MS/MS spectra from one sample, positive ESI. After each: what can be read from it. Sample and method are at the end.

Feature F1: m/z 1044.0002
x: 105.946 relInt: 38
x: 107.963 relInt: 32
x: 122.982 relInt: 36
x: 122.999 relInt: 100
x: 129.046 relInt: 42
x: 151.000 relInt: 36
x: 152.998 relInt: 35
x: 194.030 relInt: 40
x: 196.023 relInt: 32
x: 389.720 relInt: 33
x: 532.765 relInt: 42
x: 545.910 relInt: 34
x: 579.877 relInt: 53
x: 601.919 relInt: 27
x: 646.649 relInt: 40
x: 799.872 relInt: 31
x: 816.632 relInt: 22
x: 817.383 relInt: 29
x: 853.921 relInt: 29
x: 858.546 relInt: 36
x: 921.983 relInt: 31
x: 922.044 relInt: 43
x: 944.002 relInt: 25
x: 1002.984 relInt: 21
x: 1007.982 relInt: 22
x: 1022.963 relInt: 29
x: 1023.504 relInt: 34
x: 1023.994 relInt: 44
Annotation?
Precursor loses HF to 1023.994, 2 H2O to 1007.982. No confident formula. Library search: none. RT = 572 s

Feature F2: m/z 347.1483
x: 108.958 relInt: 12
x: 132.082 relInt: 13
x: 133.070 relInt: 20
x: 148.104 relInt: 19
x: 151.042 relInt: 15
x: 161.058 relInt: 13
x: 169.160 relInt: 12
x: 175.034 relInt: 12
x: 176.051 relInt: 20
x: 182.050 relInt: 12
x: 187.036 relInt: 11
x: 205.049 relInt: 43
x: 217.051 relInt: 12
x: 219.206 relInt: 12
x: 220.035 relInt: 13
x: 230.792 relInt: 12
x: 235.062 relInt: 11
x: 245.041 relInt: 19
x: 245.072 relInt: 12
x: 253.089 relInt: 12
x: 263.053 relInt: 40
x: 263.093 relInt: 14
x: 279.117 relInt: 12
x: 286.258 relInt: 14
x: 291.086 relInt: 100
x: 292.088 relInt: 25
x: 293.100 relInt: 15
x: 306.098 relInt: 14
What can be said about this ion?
Ion formula probably C19H23O6+. (p = 0.57). RT = 347 s.
Peak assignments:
- 161.058 C10H9O2+
- 205.049 C11H9O4+
- 217.051 C12H9O4+
- 235.062 C12H11O5+
- 253.089 C16H13O3+ loss of C3H10O3
- 263.053 C13H11O6+ loss of C6H12
- 263.093 C14H15O5+ loss of C5H8O
- 291.086 C15H15O6+ loss of C4H8
- 293.100 C15H17O6+ loss of C4H6
Candidates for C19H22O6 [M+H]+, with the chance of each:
- CCOC(=O)Cc1cc(=O)oc2c3c(cc(OC)c12)OC(C)(C)CC3 36%
- CCOC(=O)COc1cc2c(c3oc(=O)cc(C)c13)CCC(C)(C)O2 11%
- none of these 53%

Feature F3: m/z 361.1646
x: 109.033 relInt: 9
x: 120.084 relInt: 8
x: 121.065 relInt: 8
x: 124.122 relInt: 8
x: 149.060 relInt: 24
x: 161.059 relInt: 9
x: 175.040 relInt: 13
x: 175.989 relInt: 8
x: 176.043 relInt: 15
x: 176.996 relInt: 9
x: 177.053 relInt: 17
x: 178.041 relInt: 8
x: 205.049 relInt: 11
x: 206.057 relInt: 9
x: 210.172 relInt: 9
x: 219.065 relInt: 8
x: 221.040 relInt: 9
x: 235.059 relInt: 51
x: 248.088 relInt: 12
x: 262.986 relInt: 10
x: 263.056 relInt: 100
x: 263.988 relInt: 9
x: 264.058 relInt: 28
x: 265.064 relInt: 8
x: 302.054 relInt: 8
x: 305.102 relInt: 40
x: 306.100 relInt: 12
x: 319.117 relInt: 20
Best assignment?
Ion formula probably C20H25O6+. (p = 0.81). RT = 362 s.
Peak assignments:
- 121.065 C8H9O+
- 149.060 C9H9O2+
- 161.059 C10H9O2+
- 175.040 C10H7O3+
- 205.049 C11H9O4+
- 219.065 C12H11O4+
- 235.059 C12H11O5+
- 263.056 C13H11O6+ loss of C7H14
- 305.102 C16H17O6+ loss of C4H8
- 319.117 C17H19O6+ loss of C3H6

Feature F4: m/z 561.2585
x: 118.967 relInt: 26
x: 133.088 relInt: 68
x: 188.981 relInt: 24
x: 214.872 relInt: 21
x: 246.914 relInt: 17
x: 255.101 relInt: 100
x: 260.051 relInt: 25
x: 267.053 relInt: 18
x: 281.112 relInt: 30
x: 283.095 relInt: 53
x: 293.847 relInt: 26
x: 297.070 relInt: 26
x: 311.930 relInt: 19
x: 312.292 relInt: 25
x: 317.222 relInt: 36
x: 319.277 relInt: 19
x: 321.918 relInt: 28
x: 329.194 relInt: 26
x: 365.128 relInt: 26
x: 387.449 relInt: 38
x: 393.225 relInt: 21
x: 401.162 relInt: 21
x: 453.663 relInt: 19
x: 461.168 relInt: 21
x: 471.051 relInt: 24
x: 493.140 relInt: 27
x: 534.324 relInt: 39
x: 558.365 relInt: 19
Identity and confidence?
Tentatively Cc1oc2c(C)c3oc(=O)c(CC(=O)NC(CC(C)C)C(=O)NC(Cc4ccccc4)C(=O)O)c(C)c3cc2c1C or a related isomer (C32H36N2O7, [M+H]+). A better scan would help confirm this. (p = 0.55). RT = 350 s.
Peak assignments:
- 267.053 C12H11O7+
- 281.112 C13H17N2O5+
- 317.222 C19H29N2O2+
- 401.162 C22H25O7+
- 461.168 C26H25N2O6+
Candidates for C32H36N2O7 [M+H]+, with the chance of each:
- Cc1oc2c(C)c3oc(=O)c(CC(=O)NC(CC(C)C)C(=O)NC(Cc4ccccc4)C(=O)O)c(C)c3cc2c1C 55%
- none of these 45%

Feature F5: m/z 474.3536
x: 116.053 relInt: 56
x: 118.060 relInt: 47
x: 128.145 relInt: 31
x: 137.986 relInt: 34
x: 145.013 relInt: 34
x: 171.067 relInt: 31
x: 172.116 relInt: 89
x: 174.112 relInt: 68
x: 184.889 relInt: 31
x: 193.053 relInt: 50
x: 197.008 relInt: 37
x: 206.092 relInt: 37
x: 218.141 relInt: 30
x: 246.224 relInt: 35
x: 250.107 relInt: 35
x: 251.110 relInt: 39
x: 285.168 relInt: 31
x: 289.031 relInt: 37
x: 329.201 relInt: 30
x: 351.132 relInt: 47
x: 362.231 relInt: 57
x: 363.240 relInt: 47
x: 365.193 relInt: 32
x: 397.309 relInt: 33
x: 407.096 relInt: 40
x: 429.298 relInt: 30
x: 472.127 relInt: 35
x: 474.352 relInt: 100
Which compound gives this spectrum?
Precursor loses C2H7N to 429.298. Low-mass fragments fit 128.145 C8H18N+. No confident formula. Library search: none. RT = 487 s

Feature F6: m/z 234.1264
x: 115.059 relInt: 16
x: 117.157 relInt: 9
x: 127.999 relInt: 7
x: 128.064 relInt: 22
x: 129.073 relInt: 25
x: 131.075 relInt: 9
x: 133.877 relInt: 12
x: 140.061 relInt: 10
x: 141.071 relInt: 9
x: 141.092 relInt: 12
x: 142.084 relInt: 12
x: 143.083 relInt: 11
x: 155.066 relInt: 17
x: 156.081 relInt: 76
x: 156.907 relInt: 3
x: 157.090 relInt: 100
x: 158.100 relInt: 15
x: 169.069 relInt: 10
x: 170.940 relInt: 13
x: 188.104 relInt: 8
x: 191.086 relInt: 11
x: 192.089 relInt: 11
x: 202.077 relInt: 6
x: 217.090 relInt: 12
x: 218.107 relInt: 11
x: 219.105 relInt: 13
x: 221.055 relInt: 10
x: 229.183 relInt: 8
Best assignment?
Likely formula C17H15N ([M+H]+, ion C17H16N+). (p = 0.85). RT = 381 s.
Peak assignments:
- 141.071 C11H9+ loss of C6H7N
- 156.081 C11H10N+ loss of C6H6
- 191.086 C15H11+ loss of C2H5N

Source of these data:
Mass spectrometer: maXis
Method: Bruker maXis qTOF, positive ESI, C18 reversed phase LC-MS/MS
Run type: standard
Material: natural product library compound MLS001162662
Data set: NIH Natural Products Library
